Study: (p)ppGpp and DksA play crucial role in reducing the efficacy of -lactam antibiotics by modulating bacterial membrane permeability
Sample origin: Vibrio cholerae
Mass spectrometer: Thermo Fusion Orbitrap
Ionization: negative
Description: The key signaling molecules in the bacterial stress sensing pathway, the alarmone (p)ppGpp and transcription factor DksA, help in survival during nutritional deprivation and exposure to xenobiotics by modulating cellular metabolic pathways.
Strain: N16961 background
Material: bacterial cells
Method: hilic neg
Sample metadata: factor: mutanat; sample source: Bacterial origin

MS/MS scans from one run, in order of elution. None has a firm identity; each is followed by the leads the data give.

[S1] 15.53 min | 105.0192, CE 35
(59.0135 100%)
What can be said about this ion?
Composition C3H5O4-; not identified further. A better scan would help confirm this. Estimated probability 0.98.
Peak formulas, by exact mass: 59.0135 = C2H3O2-

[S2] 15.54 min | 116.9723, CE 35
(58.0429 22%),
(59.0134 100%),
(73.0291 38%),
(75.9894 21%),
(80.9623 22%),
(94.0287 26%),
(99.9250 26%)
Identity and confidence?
No annotation.

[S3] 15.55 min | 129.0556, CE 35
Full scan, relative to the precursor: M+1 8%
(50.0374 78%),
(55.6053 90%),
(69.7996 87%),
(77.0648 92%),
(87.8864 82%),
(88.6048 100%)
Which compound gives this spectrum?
Composition C6H9O3-; not identified further. A better scan would help confirm this. Some main peaks are unassigned, so the spectrum may be mixed.

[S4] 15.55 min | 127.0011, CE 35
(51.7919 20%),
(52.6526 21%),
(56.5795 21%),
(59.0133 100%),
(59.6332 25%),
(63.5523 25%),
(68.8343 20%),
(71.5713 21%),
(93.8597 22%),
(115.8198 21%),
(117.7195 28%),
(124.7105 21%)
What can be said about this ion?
Ion formula probably C3H4NaO4-. Another ion of the same compound would help confirm this. Some main peaks are unassigned, so the spectrum may be mixed.

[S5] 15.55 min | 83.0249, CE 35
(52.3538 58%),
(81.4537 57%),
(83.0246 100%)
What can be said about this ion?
Ion formula probably C3H3N2O-. A better scan would help confirm this.

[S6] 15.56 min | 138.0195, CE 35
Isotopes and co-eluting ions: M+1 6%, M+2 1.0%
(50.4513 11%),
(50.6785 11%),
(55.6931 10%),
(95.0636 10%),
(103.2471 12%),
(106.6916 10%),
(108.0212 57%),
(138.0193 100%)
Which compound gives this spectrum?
Composition C6H4NO3-; not identified further. A better scan would help confirm this.

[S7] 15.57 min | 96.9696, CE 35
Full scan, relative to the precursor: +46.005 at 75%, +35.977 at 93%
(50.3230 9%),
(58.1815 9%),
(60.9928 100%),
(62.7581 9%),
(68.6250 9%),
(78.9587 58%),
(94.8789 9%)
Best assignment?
Ion CH2ClO3-, likely [M-H]- of CH3ClO3; structure open. A better scan would help confirm this. Estimated probability 0.79.
Possible structures (probability): chloromethanetriol, OC(O)(O)Cl as [M-H]-, p=23%; Carbonic acid, O=C(O)O as [M+Cl]-, p=6%; something else, p=71%
Peak formulas, by exact mass: 78.9587 = CClO2-; 60.9928 = CHO3-

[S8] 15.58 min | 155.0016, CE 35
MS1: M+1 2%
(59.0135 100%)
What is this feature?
Ion formula probably C3H7O5S-. This spectrum alone may not be enough to confirm it. Estimated probability 0.78.
Possible structures for C3H8O5S [M-H]- (probability): LLQ, O=S(=O)(O)CC(O)CO, p=45%; 2,2-dihydroxypropane-1-sulfonic acid, CC(O)(O)CS(=O)(=O)O, p=3%; something else, p=52%
Peak formulas, by exact mass: 59.0135 = C2H3O2-
